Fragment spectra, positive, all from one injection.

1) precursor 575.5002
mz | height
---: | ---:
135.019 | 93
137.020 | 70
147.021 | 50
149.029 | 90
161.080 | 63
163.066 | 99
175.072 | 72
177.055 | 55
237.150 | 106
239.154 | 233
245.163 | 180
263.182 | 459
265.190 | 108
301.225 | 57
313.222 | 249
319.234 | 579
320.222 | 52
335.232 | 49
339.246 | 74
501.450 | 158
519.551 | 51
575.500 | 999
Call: The ion is C37H67O4+. A better scan would help confirm this. Much of the strong signal is not assigned to this ion. Retention time: 27.1 min.

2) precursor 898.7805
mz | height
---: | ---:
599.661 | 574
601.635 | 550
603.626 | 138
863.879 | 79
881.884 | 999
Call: Best ion formula, uncertain: C57H104NO6+. A better scan would help confirm this. Retention time: 27.2 min.

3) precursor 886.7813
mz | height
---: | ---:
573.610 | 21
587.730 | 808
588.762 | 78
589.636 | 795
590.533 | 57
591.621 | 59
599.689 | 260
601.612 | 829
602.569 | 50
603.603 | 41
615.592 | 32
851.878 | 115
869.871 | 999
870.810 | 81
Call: Best ion formula, uncertain: C56H104NO6+. Retention time: 27.3 min.

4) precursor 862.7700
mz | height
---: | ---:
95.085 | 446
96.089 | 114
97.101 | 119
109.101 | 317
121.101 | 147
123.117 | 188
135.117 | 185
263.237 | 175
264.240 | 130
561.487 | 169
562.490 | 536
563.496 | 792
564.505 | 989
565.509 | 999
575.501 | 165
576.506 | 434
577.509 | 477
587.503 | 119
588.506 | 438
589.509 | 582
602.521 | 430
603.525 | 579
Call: Best ion formula, uncertain: C54H102NO6+. The selected precursor is its M+2 isotope peak. Retention time: 27.3 min.

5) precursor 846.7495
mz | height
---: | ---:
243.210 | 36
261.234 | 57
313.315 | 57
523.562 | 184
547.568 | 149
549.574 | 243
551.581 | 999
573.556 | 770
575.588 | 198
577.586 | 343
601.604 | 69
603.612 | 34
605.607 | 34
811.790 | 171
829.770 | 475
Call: The ion is C53H100NO6+. A better scan would help confirm this. Retention time: 27.3 min.

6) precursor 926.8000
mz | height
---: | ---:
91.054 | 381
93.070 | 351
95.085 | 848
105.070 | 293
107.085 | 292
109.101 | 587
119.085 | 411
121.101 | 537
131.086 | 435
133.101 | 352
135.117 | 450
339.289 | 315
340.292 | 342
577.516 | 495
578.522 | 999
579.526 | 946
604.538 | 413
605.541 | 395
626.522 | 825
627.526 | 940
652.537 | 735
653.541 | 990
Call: The ion is C59H106NO6+. The selected precursor is its M+2 isotope peak. Confidence 0.94. Retention time: 27.4 min.

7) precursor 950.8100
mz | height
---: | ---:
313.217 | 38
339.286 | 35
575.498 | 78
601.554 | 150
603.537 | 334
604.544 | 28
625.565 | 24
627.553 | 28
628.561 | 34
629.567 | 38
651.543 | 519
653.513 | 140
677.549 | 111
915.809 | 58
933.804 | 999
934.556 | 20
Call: Best ion formula, uncertain: C61H108NO6+. Confidence 0.85. Retention time: 27.4 min.
Peak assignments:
- 677.549: C45H73O4+
- 653.513: C42H69O5+
- 651.543: C39H73NO6+•
- 603.537: C42H69NO+•
- 601.554: C40H73O3+

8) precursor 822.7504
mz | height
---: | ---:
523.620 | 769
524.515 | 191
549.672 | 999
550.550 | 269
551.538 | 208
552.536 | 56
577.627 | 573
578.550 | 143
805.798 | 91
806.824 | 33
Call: The ion is C51H100NO6+. A better scan would help confirm this. Retention time: 27.5 min.

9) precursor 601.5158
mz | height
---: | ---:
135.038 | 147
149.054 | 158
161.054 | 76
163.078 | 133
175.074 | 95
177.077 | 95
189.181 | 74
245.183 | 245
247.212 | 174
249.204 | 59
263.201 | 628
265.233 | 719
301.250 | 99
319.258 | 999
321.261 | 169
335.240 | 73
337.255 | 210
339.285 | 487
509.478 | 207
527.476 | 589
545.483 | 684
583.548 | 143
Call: Best ion formula, uncertain: C39H69O4+. A better scan would help confirm this. Much of the strong signal is not assigned to this ion. Retention time: 27.6 min.

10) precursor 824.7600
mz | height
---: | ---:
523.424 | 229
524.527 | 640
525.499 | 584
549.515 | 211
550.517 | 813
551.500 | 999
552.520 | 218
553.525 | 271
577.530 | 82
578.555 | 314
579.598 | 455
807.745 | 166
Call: Best ion formula, uncertain: C51H100NO6+. The selected precursor is its M+2 isotope peak. Retention time: 27.6 min.

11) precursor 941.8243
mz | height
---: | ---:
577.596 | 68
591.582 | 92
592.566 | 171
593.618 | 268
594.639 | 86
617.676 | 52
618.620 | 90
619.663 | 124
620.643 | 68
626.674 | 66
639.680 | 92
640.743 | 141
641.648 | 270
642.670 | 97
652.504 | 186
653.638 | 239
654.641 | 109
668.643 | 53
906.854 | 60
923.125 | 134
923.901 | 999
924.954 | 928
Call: Best ion formula, uncertain: C59H109N2O6+. This ion alone may not settle the call. Retention time: 27.6 min.

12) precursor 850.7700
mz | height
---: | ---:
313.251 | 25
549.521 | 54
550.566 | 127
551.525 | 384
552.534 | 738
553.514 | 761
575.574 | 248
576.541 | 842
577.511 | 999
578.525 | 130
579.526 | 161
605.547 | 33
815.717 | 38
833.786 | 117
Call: Best ion formula, uncertain: C53H102NO6+. The selected precursor is its M+2 isotope peak. Retention time: 27.6 min.

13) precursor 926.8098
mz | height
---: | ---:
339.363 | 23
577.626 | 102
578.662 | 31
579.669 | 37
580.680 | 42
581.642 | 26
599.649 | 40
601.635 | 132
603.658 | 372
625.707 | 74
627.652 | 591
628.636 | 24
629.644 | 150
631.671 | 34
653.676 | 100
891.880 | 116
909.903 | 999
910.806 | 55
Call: Best ion formula, uncertain: C59H108NO6+. A better scan would help confirm this. Retention time: 27.7 min.

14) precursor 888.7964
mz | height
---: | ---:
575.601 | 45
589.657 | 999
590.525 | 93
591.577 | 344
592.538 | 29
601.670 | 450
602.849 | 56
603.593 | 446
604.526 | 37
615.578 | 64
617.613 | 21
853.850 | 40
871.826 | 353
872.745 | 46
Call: Best ion formula, uncertain: C56H106NO6+. Retention time: 27.7 min.

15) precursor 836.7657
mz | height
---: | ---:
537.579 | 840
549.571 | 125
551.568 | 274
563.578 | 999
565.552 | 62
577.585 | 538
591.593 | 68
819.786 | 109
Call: The ion is C52H102NO6+. A better scan would help confirm this. Retention time: 27.7 min.

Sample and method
Species: Homo sapiens
MS platform: LTQ Velos ETD
Method: LC-MS/MS lipidomics, positive mode
Clinical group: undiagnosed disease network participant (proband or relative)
Material: blood plasma
Study: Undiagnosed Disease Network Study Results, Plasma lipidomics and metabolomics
